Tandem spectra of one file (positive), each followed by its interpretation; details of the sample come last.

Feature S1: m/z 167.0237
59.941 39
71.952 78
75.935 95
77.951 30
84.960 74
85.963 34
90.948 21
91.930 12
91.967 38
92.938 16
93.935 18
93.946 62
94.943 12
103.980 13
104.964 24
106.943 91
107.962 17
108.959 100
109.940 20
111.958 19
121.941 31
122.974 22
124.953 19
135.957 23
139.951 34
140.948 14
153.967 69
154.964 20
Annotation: Reads as inorganic or metal-containing ion. RT = 734 s

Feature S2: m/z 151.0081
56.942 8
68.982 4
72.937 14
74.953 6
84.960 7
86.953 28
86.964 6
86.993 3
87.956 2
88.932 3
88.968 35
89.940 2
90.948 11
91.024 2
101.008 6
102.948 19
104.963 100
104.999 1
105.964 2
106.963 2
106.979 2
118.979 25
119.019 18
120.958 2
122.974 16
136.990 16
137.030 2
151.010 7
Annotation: Reads as inorganic or metal-containing ion. RT = 736 s

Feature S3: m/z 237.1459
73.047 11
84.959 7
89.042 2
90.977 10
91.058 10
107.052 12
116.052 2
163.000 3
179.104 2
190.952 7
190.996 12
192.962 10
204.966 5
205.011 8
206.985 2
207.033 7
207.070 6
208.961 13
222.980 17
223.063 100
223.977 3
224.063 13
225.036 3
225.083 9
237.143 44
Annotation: Reads as siloxane background ion. RT = 734 s

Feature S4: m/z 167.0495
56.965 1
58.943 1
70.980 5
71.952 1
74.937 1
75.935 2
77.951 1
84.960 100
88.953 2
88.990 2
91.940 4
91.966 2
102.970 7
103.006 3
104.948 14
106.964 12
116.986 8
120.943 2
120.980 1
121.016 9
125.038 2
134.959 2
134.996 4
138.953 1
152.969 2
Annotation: Reads as calcium adduct ion (CaC6H11N2O+). RT = 734 s

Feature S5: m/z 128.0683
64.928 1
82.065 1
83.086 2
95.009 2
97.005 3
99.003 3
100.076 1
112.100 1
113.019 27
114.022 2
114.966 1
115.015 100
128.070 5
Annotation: Composition C4H11NNaO2+; not identified further. Another ion of the same compound would help confirm this. Much of the strong signal is not assigned to this ion. RT = 733 s

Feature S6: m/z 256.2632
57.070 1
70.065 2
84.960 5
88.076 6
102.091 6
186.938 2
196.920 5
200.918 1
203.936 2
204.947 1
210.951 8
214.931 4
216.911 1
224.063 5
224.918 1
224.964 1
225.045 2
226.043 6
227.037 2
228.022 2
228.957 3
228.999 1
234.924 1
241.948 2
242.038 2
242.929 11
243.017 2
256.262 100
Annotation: No annotation. RT = 735 s

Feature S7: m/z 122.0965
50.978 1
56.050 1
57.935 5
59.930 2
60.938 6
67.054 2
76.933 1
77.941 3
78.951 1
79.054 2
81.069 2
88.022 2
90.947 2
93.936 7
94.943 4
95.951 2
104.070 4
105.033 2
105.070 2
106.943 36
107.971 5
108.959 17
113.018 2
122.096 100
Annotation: Tentative composition C8H12N+. This spectrum alone may not be enough to confirm it. RT = 735 s

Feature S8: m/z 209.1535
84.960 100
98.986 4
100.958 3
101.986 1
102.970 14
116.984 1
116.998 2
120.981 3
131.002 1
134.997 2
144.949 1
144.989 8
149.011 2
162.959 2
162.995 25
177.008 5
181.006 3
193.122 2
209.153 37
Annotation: Tentative composition C13H21O2+. This spectrum alone may not be enough to confirm it. Much of the strong signal is not assigned to this ion. RT = 734 s

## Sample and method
Sample origin: Mus musculus
Mass spectrometer: Q Exactive HF
Material: pancreatic islets
Project: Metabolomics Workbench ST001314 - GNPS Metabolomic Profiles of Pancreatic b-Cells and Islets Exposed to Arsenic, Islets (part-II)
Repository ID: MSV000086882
